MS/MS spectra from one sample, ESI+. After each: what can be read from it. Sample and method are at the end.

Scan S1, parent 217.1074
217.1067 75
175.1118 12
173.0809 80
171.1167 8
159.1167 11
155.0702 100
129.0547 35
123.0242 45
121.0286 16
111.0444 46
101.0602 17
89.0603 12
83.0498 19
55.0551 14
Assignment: Tentatively Lactone G (AA-DEG), O=C1CCCCC(=O)OCCOCCO1 or a related isomer (C10H16O5, [M+H]+). Eluted at 9.7 min.
Peaks: 55.0551 = C4H7+ (C6H10O5 lost); 83.0498 = C5H7O+ (C5H10O4 lost); 89.0603 = C4H9O2+ (C6H8O3 lost); 101.0602 = C5H9O2+ (C5H8O3 lost); 111.0444 = C6H7O2+ (C4H10O3 lost); 121.0286 = C7H5O2+ (C3H12O3 lost); 129.0547 = C6H9O3+ (C4H8O2 lost); 155.0702 = C8H11O3+ (C2H6O2 lost); 173.0809 = C8H13O4+ (C2H4O lost); 217.1067 = C10H17O5+ (precursor)
Ranked candidates for C10H16O5 [M+H]+: Lactone G (AA-DEG), O=C1CCCCC(=O)OCCOCCO1, p=0.39; other, p=0.61

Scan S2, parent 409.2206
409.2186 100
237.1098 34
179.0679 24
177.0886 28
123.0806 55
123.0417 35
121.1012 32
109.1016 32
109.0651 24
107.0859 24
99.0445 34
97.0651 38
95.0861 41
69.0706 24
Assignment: Tentative composition C20H34NaO7+. Eluted at 9.4 min.
Peaks: 69.0706 = C5H9+; 95.0861 = C7H11+; 97.0651 = C6H9O+; 99.0445 = C5H7O2+; 107.0859 = C8H11+; 109.0651 = C7H9O+; 109.1016 = C8H13+; 123.0417 = C5H8NaO2+; 177.0886 = C9H14NaO2+; 179.0679 = C8H12NaO3+; 237.1098 = C11H18NaO4+ (C9H16O3 lost); 409.2186 = C20H34NaO7+ (precursor)

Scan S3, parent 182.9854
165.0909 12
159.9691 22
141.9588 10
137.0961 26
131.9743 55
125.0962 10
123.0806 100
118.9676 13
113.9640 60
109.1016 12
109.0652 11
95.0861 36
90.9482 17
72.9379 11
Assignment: Likely inorganic or metal-containing ion. Eluted at 9.5 min.

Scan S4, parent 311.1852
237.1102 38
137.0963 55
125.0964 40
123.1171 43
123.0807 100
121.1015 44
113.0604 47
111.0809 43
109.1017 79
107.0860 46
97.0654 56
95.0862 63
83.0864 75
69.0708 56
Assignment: Tentative composition C15H28NaO5+. This ion alone may not settle the call. Eluted at 9.9 min.
Peaks: 69.0708 = C5H9+; 83.0864 = C6H11+; 95.0862 = C7H11+; 97.0654 = C6H9O+; 107.0860 = C8H11+; 109.1017 = C8H13+; 111.0809 = C7H11O+; 113.0604 = C6H9O2+ (C9H19NaO3 lost); 237.1102 = C11H18NaO4+ (C4H10O lost)

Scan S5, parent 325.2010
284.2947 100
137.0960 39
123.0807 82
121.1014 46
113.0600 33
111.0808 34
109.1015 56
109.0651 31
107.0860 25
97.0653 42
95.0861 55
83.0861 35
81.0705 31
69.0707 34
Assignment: C18H29O5+; most likely C18H28O5 as [M+H]+. No structure assigned. A better scan would help confirm this. Eluted at 9.8 min.
Peaks: 69.0707 = C5H9+; 81.0705 = C6H9+; 83.0861 = C6H11+; 95.0861 = C7H11+; 97.0653 = C6H9O+; 107.0860 = C8H11+; 109.0651 = C7H9O+; 109.1015 = C8H13+; 111.0808 = C7H11O+; 113.0600 = C6H9O2+

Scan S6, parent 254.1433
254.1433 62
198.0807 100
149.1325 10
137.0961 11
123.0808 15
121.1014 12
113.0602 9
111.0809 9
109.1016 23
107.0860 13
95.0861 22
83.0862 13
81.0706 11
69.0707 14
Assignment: Neutral losses: C4H8 to 198.0807. Low-mass fragments fit 109.1016 C8H13+, 107.0860 C8H11+, 95.0861 C7H11+, 83.0862 C6H11+, 81.0706 C6H9+, 69.0707 C5H9+. Candidate ion formulas, none certain: C10H24NO4S+ (score 0.24, explains 92%). Eluted at 9.6 min.

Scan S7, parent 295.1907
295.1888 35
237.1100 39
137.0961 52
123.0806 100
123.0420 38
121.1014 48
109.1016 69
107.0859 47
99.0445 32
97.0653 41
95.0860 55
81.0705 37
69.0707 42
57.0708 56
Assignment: C17H27O4+; most likely C17H26O4 as [M+H]+. No structure assigned. Eluted at 9.4 min.
Peaks: 57.0708 = C4H9+; 69.0707 = C5H9+; 81.0705 = C6H9+; 95.0860 = C7H11+; 97.0653 = C6H9O+ (C11H18O3 lost); 99.0445 = C5H7O2+ (C12H20O2 lost); 107.0859 = C8H11+ (C9H16O4 lost); 109.1016 = C8H13+ (C9H14O4 lost); 295.1888 = C17H27O4+ (precursor)

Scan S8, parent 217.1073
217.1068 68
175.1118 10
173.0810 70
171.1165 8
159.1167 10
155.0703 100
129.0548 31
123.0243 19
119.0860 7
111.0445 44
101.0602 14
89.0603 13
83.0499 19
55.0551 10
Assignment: Tentatively Lactone G (AA-DEG), O=C1CCCCC(=O)OCCOCCO1 or a related isomer (C10H16O5, [M+H]+). Eluted at 9.9 min.
Peaks: 55.0551 = C4H7+ (C6H10O5 lost); 83.0499 = C5H7O+ (C5H10O4 lost); 89.0603 = C4H9O2+ (C6H8O3 lost); 101.0602 = C5H9O2+ (C5H8O3 lost); 111.0445 = C6H7O2+ (C4H10O3 lost); 119.0860 = C9H11+ (CH6O5 lost); 129.0548 = C6H9O3+ (C4H8O2 lost); 155.0703 = C8H11O3+ (C2H6O2 lost); 173.0810 = C8H13O4+ (C2H4O lost); 217.1068 = C10H17O5+ (precursor)
Ranked candidates for C10H16O5 [M+H]+: Lactone G (AA-DEG), O=C1CCCCC(=O)OCCOCCO1, p=0.40; other, p=0.60

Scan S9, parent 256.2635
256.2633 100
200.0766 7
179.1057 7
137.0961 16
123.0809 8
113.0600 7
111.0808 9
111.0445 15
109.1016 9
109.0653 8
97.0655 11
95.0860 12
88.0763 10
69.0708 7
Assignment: Tentative composition C16H34NO+. A better scan would help confirm this. Eluted at 9.6 min.

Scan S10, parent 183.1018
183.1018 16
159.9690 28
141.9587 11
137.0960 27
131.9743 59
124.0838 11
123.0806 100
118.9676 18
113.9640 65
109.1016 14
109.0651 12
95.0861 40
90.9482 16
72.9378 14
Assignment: C10H15O3+; most likely C10H14O3 as [M+H]+. No structure assigned. Eluted at 9.5 min.

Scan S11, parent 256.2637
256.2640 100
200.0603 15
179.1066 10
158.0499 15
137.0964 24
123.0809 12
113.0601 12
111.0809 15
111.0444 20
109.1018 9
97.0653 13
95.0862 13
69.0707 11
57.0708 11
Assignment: Tentative composition C16H34NO+. Eluted at 9.4 min.

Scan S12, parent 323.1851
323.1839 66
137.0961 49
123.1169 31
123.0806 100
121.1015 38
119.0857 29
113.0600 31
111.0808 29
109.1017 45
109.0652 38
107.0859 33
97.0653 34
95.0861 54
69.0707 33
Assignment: C18H27O5+; most likely C18H26O5 as [M+H]+. No structure assigned. A better scan would help confirm this. Eluted at 9.5 min.
Peaks: 69.0707 = C5H9+; 95.0861 = C7H11+; 97.0653 = C6H9O+; 107.0859 = C8H11+; 109.0652 = C7H9O+; 109.1017 = C8H13+; 111.0808 = C7H11O+; 113.0600 = C6H9O2+; 119.0857 = C9H11+; 323.1839 = C18H27O5+ (precursor)

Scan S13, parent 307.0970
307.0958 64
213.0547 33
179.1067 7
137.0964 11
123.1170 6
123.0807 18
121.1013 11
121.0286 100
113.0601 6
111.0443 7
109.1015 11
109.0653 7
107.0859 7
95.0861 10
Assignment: Candidate ion formulas, none certain: C19H15O4+ (score 0.67, explains 96%). The first would be C19H14O4 as [M+H]+. Under C19H15O4+: fragment formulas: 213.0547 C13H9O3+, 121.0286 C7H5O2+, 111.0443 C6H7O2+, 109.0653 C7H9O+. Eluted at 9.6 min.

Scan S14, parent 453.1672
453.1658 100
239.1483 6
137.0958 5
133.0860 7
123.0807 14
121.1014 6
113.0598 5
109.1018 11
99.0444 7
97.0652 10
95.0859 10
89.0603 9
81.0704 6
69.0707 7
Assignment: Low-mass fragments fit 109.1018 C8H13+, 95.0859 C7H11+, 89.0603 C4H9O2+, 81.0704 C6H9+, 69.0707 C5H9+. Commonly read as 89.0603 (polyethylene glycol unit), though other structures fit. Candidate ion formulas, none certain: C22H30O8P+ (score 0.37, explains 96%). Eluted at 9.9 min.

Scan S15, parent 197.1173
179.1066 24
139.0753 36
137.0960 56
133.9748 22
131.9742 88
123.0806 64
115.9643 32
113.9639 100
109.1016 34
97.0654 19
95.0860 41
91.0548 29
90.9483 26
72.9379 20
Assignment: The ion is C11H17O3+. Eluted at 9.5 min.
Peaks: 91.0548 = C7H7+ (C4H10O3 lost); 95.0860 = C7H11+ (C4H6O3 lost); 97.0654 = C6H9O+ (C5H8O2 lost); 109.1016 = C8H13+ (C3H4O3 lost); 139.0753 = C8H11O2+ (C3H6O lost); 179.1066 = C11H15O2+ (H2O lost)

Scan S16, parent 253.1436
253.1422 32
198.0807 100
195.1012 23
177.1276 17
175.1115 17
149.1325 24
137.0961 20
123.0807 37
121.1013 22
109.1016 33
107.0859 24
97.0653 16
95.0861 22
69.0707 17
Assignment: The ion is C14H21O4+. Eluted at 9.6 min.
Peaks: 69.0707 = C5H9+ (C9H12O4 lost); 95.0861 = C7H11+ (C7H10O4 lost); 97.0653 = C6H9O+ (C8H12O3 lost); 107.0859 = C8H11+ (C6H10O4 lost); 109.1016 = C8H13+ (C6H8O4 lost); 149.1325 = C11H17+ (C3H4O4 lost); 175.1115 = C12H15O+ (C2H6O3 lost); 177.1276 = C12H17O+ (C2H4O3 lost); 195.1012 = C11H15O3+ (C3H6O lost); 253.1422 = C14H21O4+ (precursor)

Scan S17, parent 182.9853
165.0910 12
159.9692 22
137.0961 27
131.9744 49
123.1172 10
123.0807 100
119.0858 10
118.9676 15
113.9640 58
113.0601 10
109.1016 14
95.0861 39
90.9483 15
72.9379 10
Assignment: Likely inorganic or metal-containing ion. Eluted at 9.8 min.

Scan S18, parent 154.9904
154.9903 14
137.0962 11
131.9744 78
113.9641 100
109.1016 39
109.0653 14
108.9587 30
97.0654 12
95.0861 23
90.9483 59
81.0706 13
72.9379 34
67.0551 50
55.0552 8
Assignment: Probably not a sample metabolite as such: iron adduct ion, FeC4H7N2O+. Eluted at 9.6 min.

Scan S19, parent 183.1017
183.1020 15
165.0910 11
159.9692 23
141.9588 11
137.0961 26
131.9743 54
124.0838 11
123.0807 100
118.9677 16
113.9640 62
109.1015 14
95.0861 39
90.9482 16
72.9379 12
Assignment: C10H15O3+; most likely C10H14O3 as [M+H]+. No structure assigned. Eluted at 9.7 min.

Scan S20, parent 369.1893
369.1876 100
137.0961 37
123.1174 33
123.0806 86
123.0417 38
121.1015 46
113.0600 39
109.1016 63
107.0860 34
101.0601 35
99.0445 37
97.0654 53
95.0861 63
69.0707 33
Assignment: Tentative composition C17H30NaO7+. This ion alone may not settle the call. Eluted at 9.9 min.
Peaks: 69.0707 = C5H9+; 95.0861 = C7H11+; 97.0654 = C6H9O+; 99.0445 = C5H7O2+; 101.0601 = C5H9O2+; 107.0860 = C8H11+; 109.1016 = C8H13+; 113.0600 = C6H9O2+; 123.0417 = C5H8NaO2+; 369.1876 = C17H30NaO7+ (precursor)

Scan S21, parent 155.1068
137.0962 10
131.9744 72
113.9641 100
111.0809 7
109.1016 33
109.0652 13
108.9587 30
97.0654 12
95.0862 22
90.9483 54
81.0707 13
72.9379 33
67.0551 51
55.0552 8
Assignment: C9H15O2+; most likely C9H14O2 as [M+H]+. No structure assigned. Some main peaks are unassigned, so the spectrum may be mixed. Eluted at 9.7 min.

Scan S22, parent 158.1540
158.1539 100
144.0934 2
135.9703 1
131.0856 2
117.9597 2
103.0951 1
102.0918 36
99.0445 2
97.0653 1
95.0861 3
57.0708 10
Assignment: The ion is C9H20NO+. A better scan would help confirm this. Eluted at 9.7 min.
Peaks: 57.0708 = C4H9+ (C5H11NO lost); 95.0861 = C7H11+ (C2H9NO lost); 102.0918 = C5H12NO+ (C4H8 lost); 158.1539 = C9H20NO+ (precursor)

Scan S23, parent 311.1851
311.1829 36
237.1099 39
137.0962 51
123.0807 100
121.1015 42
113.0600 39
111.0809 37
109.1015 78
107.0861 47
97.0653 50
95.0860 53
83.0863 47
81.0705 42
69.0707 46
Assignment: Tentative composition C17H27O5+. A better scan would help confirm this. Eluted at 9.7 min.
Peaks: 69.0707 = C5H9+; 81.0705 = C6H9+; 83.0863 = C6H11+; 95.0860 = C7H11+; 97.0653 = C6H9O+; 107.0861 = C8H11+; 109.1015 = C8H13+; 111.0809 = C7H11O+; 113.0600 = C6H9O2+ (C11H18O3 lost); 311.1829 = C17H27O5+ (precursor)

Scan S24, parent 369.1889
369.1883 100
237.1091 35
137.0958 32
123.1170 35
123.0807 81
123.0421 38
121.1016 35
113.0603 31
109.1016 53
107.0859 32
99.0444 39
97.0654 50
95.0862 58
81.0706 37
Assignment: Tentative composition C17H30NaO7+. This ion alone may not settle the call. Eluted at 9.7 min.
Peaks: 81.0706 = C6H9+; 95.0862 = C7H11+; 97.0654 = C6H9O+; 99.0444 = C5H7O2+; 107.0859 = C8H11+; 109.1016 = C8H13+; 113.0603 = C6H9O2+; 123.0421 = C5H8NaO2+; 237.1091 = C11H18NaO4+ (C6H12O3 lost); 369.1883 = C17H30NaO7+ (precursor)

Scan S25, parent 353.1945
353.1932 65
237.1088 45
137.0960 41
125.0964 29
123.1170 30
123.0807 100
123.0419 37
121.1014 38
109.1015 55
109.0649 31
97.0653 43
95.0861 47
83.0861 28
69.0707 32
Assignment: Tentative composition C17H30NaO6+. This ion alone may not settle the call. Eluted at 9.5 min.
Peaks: 69.0707 = C5H9+; 83.0861 = C6H11+; 95.0861 = C7H11+; 97.0653 = C6H9O+; 109.0649 = C7H9O+; 109.1015 = C8H13+; 123.0419 = C5H8NaO2+; 237.1088 = C11H18NaO4+ (C6H12O2 lost); 353.1932 = C17H30NaO6+ (precursor)

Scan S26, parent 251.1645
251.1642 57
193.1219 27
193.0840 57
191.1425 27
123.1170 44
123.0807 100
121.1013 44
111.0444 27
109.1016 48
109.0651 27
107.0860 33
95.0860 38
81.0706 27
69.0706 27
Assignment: C15H23O3+; most likely C15H22O3 as [M+H]+. No structure assigned. Eluted at 9.6 min.
Peaks: 69.0706 = C5H9+ (C10H14O3 lost); 81.0706 = C6H9+ (C9H14O3 lost); 95.0860 = C7H11+ (C8H12O3 lost); 107.0860 = C8H11+ (C7H12O3 lost); 109.0651 = C7H9O+ (C8H14O2 lost); 109.1016 = C8H13+ (C7H10O3 lost); 111.0444 = C6H7O2+ (C9H16O lost); 191.1425 = C13H19O+ (C2H4O2 lost); 193.1219 = C12H17O2+ (C3H6O lost); 251.1642 = C15H23O3+ (precursor)

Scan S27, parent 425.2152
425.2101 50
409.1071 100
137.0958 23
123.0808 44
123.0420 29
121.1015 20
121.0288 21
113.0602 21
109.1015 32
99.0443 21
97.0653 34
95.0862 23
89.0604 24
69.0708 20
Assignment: Low-mass fragments fit 109.1015 C8H13+, 95.0862 C7H11+, 89.0604 C4H9O2+, 69.0708 C5H9+. Commonly read as 89.0604 (polyethylene glycol unit), though other structures fit. Eluted at 9.9 min.

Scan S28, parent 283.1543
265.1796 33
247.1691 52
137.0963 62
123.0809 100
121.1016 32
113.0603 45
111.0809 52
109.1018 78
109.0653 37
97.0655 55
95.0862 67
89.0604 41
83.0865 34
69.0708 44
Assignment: C15H23O5+; most likely C15H22O5 as [M+H]+. No structure assigned. Eluted at 9.6 min.
Peaks: 69.0708 = C5H9+; 83.0865 = C6H11+; 89.0604 = C4H9O2+ (C11H14O3 lost); 95.0862 = C7H11+ (C8H12O5 lost); 97.0655 = C6H9O+ (C9H14O4 lost); 109.0653 = C7H9O+ (C8H14O4 lost); 109.1018 = C8H13+ (C7H10O5 lost); 111.0809 = C7H11O+ (C8H12O4 lost); 113.0603 = C6H9O2+ (C9H14O3 lost)
Ranked candidates for C15H22O5 [M+H]+: artemisinin, CC1CCC2C(C)C(=O)OC3OC4(C)CCC1C32OO4, p=0.21; CC(C=CC1(O)C2(C)COC1(C)CC(O)C2)=CC(=O)O, p=0.09; CC1CCC23OOC(C)(O2)C2OC3(C1)C(C)C(=O)C2C, p=0.05; other, p=0.65

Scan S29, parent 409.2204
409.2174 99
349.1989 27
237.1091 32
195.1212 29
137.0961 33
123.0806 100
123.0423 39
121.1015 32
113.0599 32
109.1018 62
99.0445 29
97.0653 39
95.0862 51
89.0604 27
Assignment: Neutral losses: C2H4O2 to 349.1989. Low-mass fragments fit 109.1018 C8H13+, 95.0862 C7H11+, 89.0604 C4H9O2+. Commonly read as 89.0604 (polyethylene glycol unit), though other structures fit. Candidate ion formulas, none certain: C20H34NaO7+ (score 0.08, explains 95%). Eluted at 9.8 min.

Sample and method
This injection: method: laboratory 12; run type: blank
Dataset: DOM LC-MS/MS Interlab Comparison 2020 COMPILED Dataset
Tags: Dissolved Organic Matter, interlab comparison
